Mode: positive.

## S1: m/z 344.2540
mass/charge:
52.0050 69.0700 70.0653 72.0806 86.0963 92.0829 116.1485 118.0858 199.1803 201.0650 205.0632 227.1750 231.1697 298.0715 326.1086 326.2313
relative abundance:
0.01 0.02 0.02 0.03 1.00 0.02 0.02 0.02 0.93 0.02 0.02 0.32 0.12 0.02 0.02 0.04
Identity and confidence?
[M+H]+ of C17H33N3O4; a weak lead is Leu-Ile-Val, CCC(C)C(NC(=O)C(N)CC(C)C)C(=O)NC(C(=O)O)C(C)C or something close to it. Estimated probability 0.52. Eluted at 574 s.
Candidates for C17H33N3O4 [M+H]+, with the chance of each: 0.18 Ile-Ile-Val, CCC(C)C(N)C(=O)NC(C(=O)NC(C(=O)O)C(C)C)C(C)CC | 0.07 Leu-Ile-Val, CCC(C)C(NC(=O)C(N)CC(C)C)C(=O)NC(C(=O)O)C(C)C | 0.07 Ile-Leu-Val, CCC(C)C(N)C(=O)NC(CC(C)C)C(=O)NC(C(=O)O)C(C)C | 0.05 Leu-Leu-Val, CC(C)CC(N)C(=O)NC(CC(C)C)C(=O)NC(C(=O)O)C(C)C | 0.63 not listed
Assigned peaks: 86.0963: C5H12N+ | 199.1803: C11H23N2O+ | 227.1750: C12H23N2O2+ | 231.1697: C11H23N2O3+

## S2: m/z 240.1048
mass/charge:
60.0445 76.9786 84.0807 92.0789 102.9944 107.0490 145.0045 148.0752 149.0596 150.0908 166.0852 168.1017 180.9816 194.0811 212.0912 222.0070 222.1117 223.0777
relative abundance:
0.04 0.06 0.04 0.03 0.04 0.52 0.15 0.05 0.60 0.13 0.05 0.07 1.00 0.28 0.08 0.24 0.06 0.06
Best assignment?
Low-mass fragments fit 150.0908 C9H12NO+, 107.0490 C7H7O+. Eluted at 575 s.

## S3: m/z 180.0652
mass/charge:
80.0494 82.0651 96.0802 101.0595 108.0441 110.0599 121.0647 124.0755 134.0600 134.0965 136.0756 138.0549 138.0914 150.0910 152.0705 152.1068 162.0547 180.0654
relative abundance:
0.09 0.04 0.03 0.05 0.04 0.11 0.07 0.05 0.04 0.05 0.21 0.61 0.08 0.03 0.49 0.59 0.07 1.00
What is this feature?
Ion C9H10NO3+, likely [M+H]+ of C9H9NO3; structure open. Estimated probability 0.75. Eluted at 577 s.
Assigned peaks: 80.0494: C5H6N+ | 82.0651: C5H8N+ | 96.0802: C6H10N+ | 108.0441: C6H6NO+ | 110.0599: C6H8NO+ | 121.0647: C8H9O+ | 124.0755: C7H10NO+ | 134.0600: C8H8NO+ | 136.0756: C8H10NO+ | 138.0549: C7H8NO2+ | 152.0705: C8H10NO2+ | 162.0547: C9H8NO2+ | 180.0654: C9H10NO3+ precursor

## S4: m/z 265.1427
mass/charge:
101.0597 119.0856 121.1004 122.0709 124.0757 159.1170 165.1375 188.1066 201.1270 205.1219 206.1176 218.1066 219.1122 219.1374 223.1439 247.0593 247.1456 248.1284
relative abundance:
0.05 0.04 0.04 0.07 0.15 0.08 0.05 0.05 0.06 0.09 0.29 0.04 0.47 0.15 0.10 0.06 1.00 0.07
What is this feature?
Tentative composition C15H21O4+. This spectrum alone may not be enough to confirm it. Some main peaks are unassigned, so the spectrum may be mixed. Eluted at 577 s.

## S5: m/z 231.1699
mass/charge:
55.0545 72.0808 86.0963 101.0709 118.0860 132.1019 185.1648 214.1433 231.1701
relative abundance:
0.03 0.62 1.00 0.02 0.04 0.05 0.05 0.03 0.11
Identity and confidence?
[M+H]+ of C11H22N2O3; a weak lead is ValylIsoleucine, CCC(C)C(NC(=O)C(N)C(C)C)C(=O)O or something close to it. Likely class: Carboxylic acids and derivatives. Estimated probability 0.55. Eluted at 578 s.
Assigned peaks: 72.0808: C4H10N+ | 86.0963: C5H12N+ | 118.0860: C5H12NO2+ | 132.1019: C6H14NO2+ | 185.1648: C10H21N2O+ | 231.1701: C11H23N2O3+ precursor

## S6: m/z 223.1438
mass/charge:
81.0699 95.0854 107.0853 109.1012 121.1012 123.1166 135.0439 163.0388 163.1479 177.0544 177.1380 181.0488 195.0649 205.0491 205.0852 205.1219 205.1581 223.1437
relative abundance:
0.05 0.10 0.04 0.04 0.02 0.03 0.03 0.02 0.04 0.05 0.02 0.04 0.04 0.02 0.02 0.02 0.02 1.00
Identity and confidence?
Tentative composition C12H19N2O2+. Estimated probability 0.63. Eluted at 578 s.
Assigned peaks: 81.0699: C6H9+ | 95.0854: C7H11+ | 107.0853: C8H11+ | 109.1012: C8H13+ | 121.1012: C9H13+ | 123.1166: C9H15+ | 135.0439: C8H7O2+ | 177.1380: C11H17N2+ | 223.1437: C12H19N2O2+ precursor

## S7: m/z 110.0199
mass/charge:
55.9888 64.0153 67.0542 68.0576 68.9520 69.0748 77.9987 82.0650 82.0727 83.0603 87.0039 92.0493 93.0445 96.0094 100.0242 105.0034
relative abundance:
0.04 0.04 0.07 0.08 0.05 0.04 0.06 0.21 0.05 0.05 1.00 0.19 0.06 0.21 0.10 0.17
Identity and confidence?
Likely magnesium adduct ion: MgC2H4N3O+. A better scan would help confirm this. Estimated probability 0.90. Eluted at 578 s.

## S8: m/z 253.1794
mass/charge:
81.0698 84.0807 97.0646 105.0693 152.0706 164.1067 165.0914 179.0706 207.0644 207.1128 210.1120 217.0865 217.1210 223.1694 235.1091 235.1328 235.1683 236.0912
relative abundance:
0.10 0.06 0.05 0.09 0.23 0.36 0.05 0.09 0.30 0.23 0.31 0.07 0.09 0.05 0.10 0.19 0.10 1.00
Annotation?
Tentative composition C15H25O3+. Some main peaks are unassigned, so the spectrum may be mixed. Eluted at 579 s.

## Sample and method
Species: Homo sapiens
Preparation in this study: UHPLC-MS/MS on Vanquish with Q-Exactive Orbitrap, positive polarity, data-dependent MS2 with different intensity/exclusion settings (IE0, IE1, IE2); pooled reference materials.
Treatment: vegan diet
Method: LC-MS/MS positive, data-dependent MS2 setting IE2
Extract: wet
Material: stool
Data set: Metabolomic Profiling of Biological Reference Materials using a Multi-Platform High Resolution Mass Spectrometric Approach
